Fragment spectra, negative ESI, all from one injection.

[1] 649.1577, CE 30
++++, over 70%: 179.0339 [C9H7O4-]; 191.0560 [C7H11O6-]; 487.1245 [C24H23O11-]
+++, 30 to 70%: 173.0445 [C7H9O5-]; 269.0831; 353.0878 [C16H17O9-]; 515.1207 [C25H23O12-]
++, 10 to 30%: 135.0457 [C8H7O2-]; 177.0196 [C9H5O4-]; 295.0628; 313.0760 [C10H17O11-]; 335.0766 [C16H15O8-]; 351.0758
+, up to 10%: 133.0305; 155.0348 [C7H7O4-]; 516.1194
Annotation: Tentatively O=C(C=Cc1ccc(O)c(O)c1)OC1CC(O)(C(=O)O)CC(OC(=O)C=Cc2ccc(O)c(O)c2)C1OC(=O)Cc1ccc(O)cc1 or a related isomer (C33H30O14, [M-H]-). (p = 0.51). Observed at 235 s.

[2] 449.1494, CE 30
++++, over 70%: 449.1496 [precursor]
+, up to 10%: 135.0447 [C8H7O2-]; 177.0412 [C6H9O6-]; 198.9904; 241.0025 [C6H9O8S-]; 256.9972 [C6H9O9S-]; 262.9357
Annotation: Tentative composition C19H29O10S-. This ion alone may not settle the call. (p = 0.68). Observed at 235 s.

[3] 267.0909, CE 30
++++, over 70%: 187.1334 [C10H19O3- (SO3 lost)]
+++, 30 to 70%: 141.1275 [C9H17O-]
Annotation: Ion C10H19O6S-, likely [M-H]- of C10H20O6S; structure open. (p = 0.74). Observed at 240 s.

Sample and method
Organism: Ipomoea batatas
MS platform: Shimadzu LCMS-9030
Preparation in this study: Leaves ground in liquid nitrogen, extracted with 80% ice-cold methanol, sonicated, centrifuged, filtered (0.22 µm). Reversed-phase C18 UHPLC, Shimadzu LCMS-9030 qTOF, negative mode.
Material: leaves
Extract: 80% methanol
Strain: Atacama
Method: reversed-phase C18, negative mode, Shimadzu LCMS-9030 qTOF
Sample: chromatography: Reversed phase; Shim pack Velox C18 (100 x 2.1 mm, 2.7 um)
Project: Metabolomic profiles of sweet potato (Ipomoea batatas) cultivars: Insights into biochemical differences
